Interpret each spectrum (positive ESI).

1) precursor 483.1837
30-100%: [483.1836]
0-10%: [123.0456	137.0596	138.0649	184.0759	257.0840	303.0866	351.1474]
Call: Composition C21H32NaO11+; not identified further. This scan alone may not settle the call. RT 134 s.

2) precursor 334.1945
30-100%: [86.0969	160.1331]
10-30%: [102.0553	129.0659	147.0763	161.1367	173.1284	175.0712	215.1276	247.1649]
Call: Fragments with one fitting formula: 160.1331 C8H18NO2+, 129.0659 C5H9N2O2+, 102.0553 C4H8NO2+, 86.0969 C5H12N+. RT 135 s.

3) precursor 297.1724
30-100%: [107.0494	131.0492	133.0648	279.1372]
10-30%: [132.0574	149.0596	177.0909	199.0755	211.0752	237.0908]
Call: Fragments with one fitting formula: 107.0494 C7H7O+. Ranked ion formulas (unconfirmed): C16H26ClN2O+ (79% of fragment height). RT 135 s.

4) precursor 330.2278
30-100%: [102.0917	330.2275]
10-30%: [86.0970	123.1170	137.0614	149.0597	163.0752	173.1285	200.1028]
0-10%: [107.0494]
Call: C17H32NO5+; most likely C17H31NO5 as [M+H]+. No structure assigned. This scan alone may not settle the call. RT 135 s.
Assigned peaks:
m/z 86.0970 C5H12N+
m/z 102.0917 C5H12NO+
m/z 107.0494 C7H7O+
m/z 123.1170 C9H15+
m/z 149.0597 C9H9O2+
m/z 163.0752 C10H11O2+
m/z 330.2275 precursor
Ranked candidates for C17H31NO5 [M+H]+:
CCOC(=O)CCC(=O)OC1CC(C)(C)N(CCO)C(C)(C)C1 (in silico): 0.16
CCOC(=O)CCC(=O)OC(C)N1C(C)(C)CC(O)CC1(C)C: 0.03
none of these: 0.81

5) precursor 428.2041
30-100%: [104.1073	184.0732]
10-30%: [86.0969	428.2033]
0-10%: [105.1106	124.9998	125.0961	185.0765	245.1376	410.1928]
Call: Likely the lipid LPC 9:1;O2 (C17H34NO9P, [M+H]+). RT 136 s.
Assigned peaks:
m/z 86.0969 C5H12N+
m/z 104.1073 C5H14NO+
m/z 124.9998 C2H6O4P+
m/z 184.0732 C5H15NO4P+
m/z 410.1928 C17H33NO8P+ (loss of H2O)
m/z 428.2033 precursor

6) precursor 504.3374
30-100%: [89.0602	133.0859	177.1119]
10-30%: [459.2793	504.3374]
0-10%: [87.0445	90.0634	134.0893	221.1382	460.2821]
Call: [M+NH4]+ of C22H46O11; best candidate, uncertain: CCOCCOCCOCCOCCOCCOCCOCCOCCOCCOCCO. RT 137 s.
Assigned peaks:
m/z 87.0445 C4H7O2+
m/z 89.0602 C4H9O2+
m/z 133.0859 C6H13O3+
m/z 177.1119 C8H17O4+
m/z 221.1382 C10H21O5+
m/z 459.2793 C20H43O11+ (loss of C2H7N)
m/z 504.3374 precursor
Ranked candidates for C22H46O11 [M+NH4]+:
CCOCCOCCOCCOCCOCCOCCOCCOCCOCCOCCO: 0.63
OCCOCCOCCOCCOCCCCOCCOCCOCCOCCOCCO: 0.03
none of these: 0.34

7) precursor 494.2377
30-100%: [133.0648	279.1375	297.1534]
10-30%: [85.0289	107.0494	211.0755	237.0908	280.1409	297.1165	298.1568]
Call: C25H36NO9+; most likely C25H32O9 as [M+NH4]+. No structure assigned. RT 137 s.
Assigned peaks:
m/z 85.0289 C4H5O2+
m/z 107.0494 C7H7O+
m/z 133.0648 C9H9O+
m/z 211.0755 C14H11O2+
m/z 237.0908 C16H13O2+
m/z 297.1534 C12H25O8+

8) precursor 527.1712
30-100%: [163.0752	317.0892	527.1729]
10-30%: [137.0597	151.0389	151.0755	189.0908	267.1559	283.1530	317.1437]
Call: C22H32NaO13+; most likely C22H32O13 as [M+Na]+. No structure assigned. This scan alone may not settle the call. RT 137 s.
Assigned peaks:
m/z 137.0597 C8H9O2+
m/z 151.0389 C8H7O3+
m/z 151.0755 C9H11O2+
m/z 163.0752 C10H11O2+
m/z 189.0908 C12H13O2+
m/z 267.1559 C13H24NaO4+
m/z 317.1437 C11H25O10+
m/z 527.1729 precursor
Ranked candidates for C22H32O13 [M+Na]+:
COc1cc(C=CCO)cc(OC)c1OC1OC(COC2OCC(O)(CO)C2O)C(O)C(O)C1O: 0.13
none of these: 0.87

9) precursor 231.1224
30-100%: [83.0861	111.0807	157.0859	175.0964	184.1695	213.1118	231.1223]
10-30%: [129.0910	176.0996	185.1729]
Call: C11H19O5+; most likely C11H18O5 as [M+H]+. No structure assigned. RT 137 s.
Assigned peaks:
m/z 83.0861 C6H11+
m/z 111.0807 C7H11O+
m/z 129.0910 C7H13O2+
m/z 157.0859 C8H13O3+ (loss of C3H6O2)
m/z 175.0964 C8H15O4+ (loss of C3H4O)
m/z 213.1118 C11H17O4+ (loss of H2O)
m/z 231.1223 precursor
Ranked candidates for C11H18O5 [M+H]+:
8-(oxiran-2-ylmethoxy)-8-oxooctanoic acid, O=C(O)CCCCCCC(=O)OCC1CO1: 0.23
none of these: 0.77

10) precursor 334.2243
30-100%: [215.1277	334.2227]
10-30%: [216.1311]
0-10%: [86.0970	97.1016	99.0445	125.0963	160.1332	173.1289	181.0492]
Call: Fragments with one fitting formula: 160.1332 C8H18NO2+, 125.0963 C8H13O+, 86.0970 C5H12N+. RT 138 s.

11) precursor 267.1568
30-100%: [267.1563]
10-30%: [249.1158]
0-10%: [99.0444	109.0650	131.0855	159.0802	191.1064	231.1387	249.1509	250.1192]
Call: Tentative composition C13H24NaO4+. This spectrum alone may not be enough to confirm it. RT 139 s.

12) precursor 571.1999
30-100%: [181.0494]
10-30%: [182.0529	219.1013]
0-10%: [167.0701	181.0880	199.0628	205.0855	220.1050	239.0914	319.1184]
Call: Tentative composition C26H35O14+. RT 139 s.
Assigned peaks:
m/z 167.0701 C9H11O3+
m/z 181.0494 C9H9O4+
m/z 219.1013 C13H15O3+

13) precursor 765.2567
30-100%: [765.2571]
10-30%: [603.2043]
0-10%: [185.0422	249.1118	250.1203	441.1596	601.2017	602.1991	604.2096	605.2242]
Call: Likely Eleutheroside E, COc1cc(C2OCC3C(c4cc(OC)c(OC5OC(CO)C(O)C(O)C5O)c(OC)c4)OCC23)cc(OC)c1OC1OC(CO)C(O)C(O)C1O or a close isomer (C34H46O18, [M+Na]+). RT 140 s.
Assigned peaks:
m/z 185.0422 C6H10NaO5+
m/z 249.1118 C14H17O4+
m/z 602.1991 C28H35NaO13+•
m/z 603.2043 C28H36NaO13+
m/z 765.2571 precursor
Ranked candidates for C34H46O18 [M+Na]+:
Eleutheroside E, COc1cc(C2OCC3C(c4cc(OC)c(OC5OC(CO)C(O)C(O)C5O)c(OC)c4)OCC23)cc(OC)c1OC1OC(CO)C(O)C(O)C1O: 0.78
none of these: 0.22

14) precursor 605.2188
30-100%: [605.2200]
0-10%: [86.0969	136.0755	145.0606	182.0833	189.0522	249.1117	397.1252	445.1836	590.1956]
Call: Fragments with one fitting formula: 145.0606 C5H9N2O3+, 136.0755 C8H10NO+, 86.0969 C5H12N+. RT 142 s.

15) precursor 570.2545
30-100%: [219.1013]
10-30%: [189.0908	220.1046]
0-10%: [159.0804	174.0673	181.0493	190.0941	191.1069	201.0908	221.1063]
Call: [M+NH4]+ of C27H36O12; a weak lead is 5'-Methoxyisolariciresinol 3alpha-O-beta-glucopyranoside, COc1cc2c(cc1O)C(c1cc(OC)c(O)c(OC)c1)C(COC1OC(CO)C(O)C(O)C1O)C(CO)C2 or something close to it. Class: Lignan glycosides. RT 142 s.
Assigned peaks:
m/z 189.0908 C12H13O2+
m/z 219.1013 C13H15O3+
Ranked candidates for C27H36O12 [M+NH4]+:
5'-Methoxyisolariciresinol 3alpha-O-beta-glucopyranoside, COc1cc2c(cc1O)C(c1cc(OC)c(O)c(OC)c1)C(COC1OC(CO)C(O)C(O)C1O)C(CO)C2: 0.18
Lyoniside, COc1cc(C2c3c(cc(OC)c(O)c3OC)CC(CO)C2COC2OCC(O)C(O)C2O)cc(OC)c1O: 0.13
none of these: 0.69

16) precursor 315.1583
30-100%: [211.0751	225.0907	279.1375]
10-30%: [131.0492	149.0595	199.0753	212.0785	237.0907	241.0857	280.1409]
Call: [M+H]+ of C19H22O4; a weak lead is Oc1ccc2cc1Oc1ccc(cc1)CCC(O)CC(O)CC2 or something close to it. RT 143 s.
Assigned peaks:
m/z 131.0492 C9H7O+
m/z 149.0595 C9H9O2+
m/z 199.0753 C13H11O2+
m/z 211.0751 C14H11O2+
m/z 225.0907 C15H13O2+ (loss of C4H10O2)
m/z 237.0907 C16H13O2+ (loss of C3H10O2)
m/z 241.0857 C15H13O3+ (loss of C4H10O)
m/z 279.1375 C19H19O2+ (loss of 2 H2O)
Ranked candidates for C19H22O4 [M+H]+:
Oc1ccc2cc1Oc1ccc(cc1)CCC(O)CC(O)CC2: 0.28
Oc1ccc2cc1Oc1ccc(cc1)CCCCC(O)C(O)C2 (in silico): 0.04
Oc1ccc2cc1Oc1ccc(cc1)C(O)CCCC(O)CC2: 0.04
Oc1ccc2cc1Oc1ccc(cc1)C(O)CC(O)CCCC2: 0.03
none of these: 0.61

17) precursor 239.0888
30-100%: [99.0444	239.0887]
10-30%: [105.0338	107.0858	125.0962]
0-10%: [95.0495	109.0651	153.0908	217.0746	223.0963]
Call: C10H16NaO5+; most likely C10H16O5 as [M+Na]+. No structure assigned. RT 144 s.
Assigned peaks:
m/z 95.0495 C6H7O+
m/z 99.0444 C5H7O2+
m/z 105.0338 C7H5O+
m/z 107.0858 C8H11+
m/z 109.0651 C7H9O+
m/z 125.0962 C8H13O+
m/z 153.0908 C9H13O2+ (loss of CH3NaO3)
m/z 239.0887 precursor

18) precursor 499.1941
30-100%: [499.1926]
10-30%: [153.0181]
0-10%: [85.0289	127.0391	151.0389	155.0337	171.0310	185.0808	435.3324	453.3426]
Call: C25H32NaO9+; most likely C25H32O9 as [M+Na]+. No structure assigned. This scan alone may not settle the call. RT 144 s.
Assigned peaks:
m/z 85.0289 C4H5O2+
m/z 127.0391 C6H7O3+
m/z 151.0389 C8H7O3+
m/z 153.0181 C7H5O4+
m/z 155.0337 C7H7O4+
m/z 185.0808 C9H13O4+
m/z 499.1926 precursor

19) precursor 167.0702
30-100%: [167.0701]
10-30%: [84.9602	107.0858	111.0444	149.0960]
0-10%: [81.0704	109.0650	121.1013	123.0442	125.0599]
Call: C9H11O3+; most likely C9H10O3 as [M+H]+. No structure assigned. RT 144 s.
Assigned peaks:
m/z 81.0704 C6H9+ (loss of C3H2O3)
m/z 109.0650 C7H9O+ (loss of C2H2O2)
m/z 111.0444 C6H7O2+ (loss of C3H4O)
m/z 123.0442 C7H7O2+ (loss of C2H4O)
m/z 125.0599 C7H9O2+ (loss of C2H2O)
m/z 167.0701 precursor

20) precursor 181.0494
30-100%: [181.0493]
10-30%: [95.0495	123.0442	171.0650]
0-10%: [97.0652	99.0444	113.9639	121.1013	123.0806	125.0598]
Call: Composition C9H9O4+; not identified further. May be an in-source fragment. RT 144 s.
Assigned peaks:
m/z 95.0495 C6H7O+ (loss of C3H2O3)
m/z 97.0652 C6H9O+ (loss of C3O3)
m/z 99.0444 C5H7O2+ (loss of C4H2O2)
m/z 123.0442 C7H7O2+ (loss of C2H2O2)
m/z 125.0598 C7H9O2+ (loss of C2O2)
m/z 181.0493 precursor

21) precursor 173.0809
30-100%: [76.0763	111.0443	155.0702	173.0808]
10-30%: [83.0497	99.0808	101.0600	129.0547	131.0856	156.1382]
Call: Composition C8H13O4+; not identified further. May be an in-source fragment. RT 145 s.
Assigned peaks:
m/z 83.0497 C5H7O+ (loss of C3H6O3)
m/z 99.0808 C6H11O+ (loss of C2H2O3)
m/z 101.0600 C5H9O2+ (loss of C3H4O2)
m/z 111.0443 C6H7O2+ (loss of C2H6O2)
m/z 129.0547 C6H9O3+ (loss of C2H4O)
m/z 155.0702 C8H11O3+ (loss of H2O)
m/z 173.0808 precursor

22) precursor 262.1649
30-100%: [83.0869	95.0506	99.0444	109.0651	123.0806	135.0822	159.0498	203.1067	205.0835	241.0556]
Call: Tentative composition C12H24NO5+. Much of the strong signal is not assigned to this ion. RT 145 s.

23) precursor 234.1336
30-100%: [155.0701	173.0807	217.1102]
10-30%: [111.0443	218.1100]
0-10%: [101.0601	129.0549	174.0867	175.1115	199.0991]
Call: Composition C10H20NO5+; not identified further. RT 145 s.

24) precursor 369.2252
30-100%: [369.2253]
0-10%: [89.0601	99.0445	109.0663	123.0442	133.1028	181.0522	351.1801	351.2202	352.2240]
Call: Fragments with one fitting formula: 123.0442 C7H7O2+, 99.0445 C5H7O2+, 89.0601 C4H9O2+. RT 145 s.

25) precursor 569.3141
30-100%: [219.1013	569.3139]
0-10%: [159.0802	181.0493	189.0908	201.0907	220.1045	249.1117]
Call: [M+Na]+ of C24H50O13, probably dodecaethylene glycol, OCCOCCOCCOCCOCCOCCOCCOCCOCCOCCOCCOCCO. Class: Organooxygen compounds. Another ion of the same compound would help confirm this. RT 146 s.
Assigned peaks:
m/z 189.0908 C12H13O2+
m/z 219.1013 C13H15O3+
m/z 249.1117 C14H17O4+
m/z 569.3139 precursor

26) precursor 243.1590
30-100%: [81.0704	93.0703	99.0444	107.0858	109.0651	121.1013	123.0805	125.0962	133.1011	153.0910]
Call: C13H23O4+; most likely C13H22O4 as [M+H]+. No structure assigned. RT 146 s.
Assigned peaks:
m/z 81.0704 C6H9+
m/z 93.0703 C7H9+
m/z 99.0444 C5H7O2+
m/z 107.0858 C8H11+
m/z 109.0651 C7H9O+
m/z 121.1013 C9H13+
m/z 123.0805 C8H11O+
m/z 125.0962 C8H13O+
m/z 133.1011 C10H13+
m/z 153.0910 C9H13O2+ (loss of C4H10O2)

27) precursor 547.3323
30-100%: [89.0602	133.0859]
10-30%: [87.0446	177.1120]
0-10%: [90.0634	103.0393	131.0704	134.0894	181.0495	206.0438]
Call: [M+H]+ of C24H50O13, probably dodecaethylene glycol, OCCOCCOCCOCCOCCOCCOCCOCCOCCOCCOCCOCCO. Class: Organooxygen compounds. RT 146 s.
Assigned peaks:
m/z 87.0446 C4H7O2+
m/z 89.0602 C4H9O2+ (*CCOCCO)
m/z 133.0859 C6H13O3+ (*CCOCCOCCO)
m/z 177.1120 C8H17O4+ (*CCOCCOCCOCCO)
m/z 181.0495 C9H9O4+
Ranked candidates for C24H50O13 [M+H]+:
dodecaethylene glycol, OCCOCCOCCOCCOCCOCCOCCOCCOCCOCCOCCOCCO: 0.83
none of these: 0.17

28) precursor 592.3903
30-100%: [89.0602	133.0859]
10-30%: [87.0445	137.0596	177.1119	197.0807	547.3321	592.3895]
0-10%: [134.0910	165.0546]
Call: C26H58NO13+; most likely C26H54O13 as [M+NH4]+. No structure assigned. RT 147 s.
Assigned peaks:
m/z 87.0445 C4H7O2+
m/z 89.0602 C4H9O2+
m/z 133.0859 C6H13O3+
m/z 137.0596 C8H9O2+
m/z 165.0546 C9H9O3+
m/z 177.1119 C8H17O4+
m/z 197.0807 C10H13O4+
m/z 547.3321 C24H51O13+ (loss of C2H7N)
m/z 592.3895 precursor
Ranked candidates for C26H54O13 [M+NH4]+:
CCOCCOCCOCCOCCOCCOCCOCCOCCOCCOCCOCCOCCO: 0.43
OCCOCCOCCOCCOCCOCCCCOCCOCCOCCOCCOCCOCCO: 0.05
none of these: 0.52

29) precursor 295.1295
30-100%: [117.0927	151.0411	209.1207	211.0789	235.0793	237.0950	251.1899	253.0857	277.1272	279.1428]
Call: Unknown. RT 147 s.

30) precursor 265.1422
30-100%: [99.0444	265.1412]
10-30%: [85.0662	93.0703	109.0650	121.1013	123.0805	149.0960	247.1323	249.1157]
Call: Neutral losses: H2O to 247.1323. Fragments with one fitting formula: 149.0960 C10H13O+, 123.0805 C8H11O+, 121.1013 C9H13+, 109.0650 C7H9O+, 99.0444 C5H7O2+, 93.0703 C7H9+. RT 147 s.

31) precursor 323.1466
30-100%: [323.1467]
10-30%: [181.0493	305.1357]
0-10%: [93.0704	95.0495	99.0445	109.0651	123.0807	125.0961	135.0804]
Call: C15H24NaO6+; most likely C15H24O6 as [M+Na]+. No structure assigned. This scan alone may not settle the call. RT 147 s.
Assigned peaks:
m/z 93.0704 C7H9+
m/z 95.0495 C6H7O+
m/z 99.0445 C5H7O2+
m/z 109.0651 C7H9O+
m/z 123.0807 C8H11O+
m/z 125.0961 C8H13O+
m/z 135.0804 C9H11O+
m/z 181.0493 C9H9O4+
m/z 305.1357 C15H22NaO5+ (loss of H2O)
m/z 323.1467 precursor

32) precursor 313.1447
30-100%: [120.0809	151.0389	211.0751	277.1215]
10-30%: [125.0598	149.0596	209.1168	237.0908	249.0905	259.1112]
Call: Fragments with one fitting formula: 125.0598 C7H9O2+, 120.0809 C8H10N+. RT 148 s.

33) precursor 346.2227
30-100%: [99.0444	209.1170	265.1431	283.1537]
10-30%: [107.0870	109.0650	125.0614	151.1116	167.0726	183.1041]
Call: Tentative composition C17H32NO6+. This scan alone may not settle the call. RT 148 s.
Assigned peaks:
m/z 99.0444 C5H7O2+
m/z 109.0650 C7H9O+
m/z 151.1116 C10H15O+
m/z 167.0726 C12H9N+•
m/z 183.1041 C13H13N+•
m/z 265.1431 C15H21O4+ (loss of C2H11NO2)
m/z 283.1537 C15H23O5+ (loss of C2H9NO)

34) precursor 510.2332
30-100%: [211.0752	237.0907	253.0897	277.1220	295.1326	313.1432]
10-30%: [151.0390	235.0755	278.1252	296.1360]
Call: Composition C25H36NO10+; not identified further. RT 149 s.
Assigned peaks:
m/z 151.0390 C8H7O3+
m/z 211.0752 C14H11O2+
m/z 235.0755 C16H11O2+
m/z 237.0907 C16H13O2+
m/z 253.0897 C19H11N+•
m/z 277.1220 C19H17O2+
m/z 313.1432 C19H21O4+

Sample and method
Listed for the study as a whole: Homo sapiens, environmental samples
Mass spectrometer: Orbitrap (Q-Exactive)
Preparation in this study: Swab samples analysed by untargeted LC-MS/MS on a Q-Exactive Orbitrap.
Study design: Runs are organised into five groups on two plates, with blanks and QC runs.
Material: swab
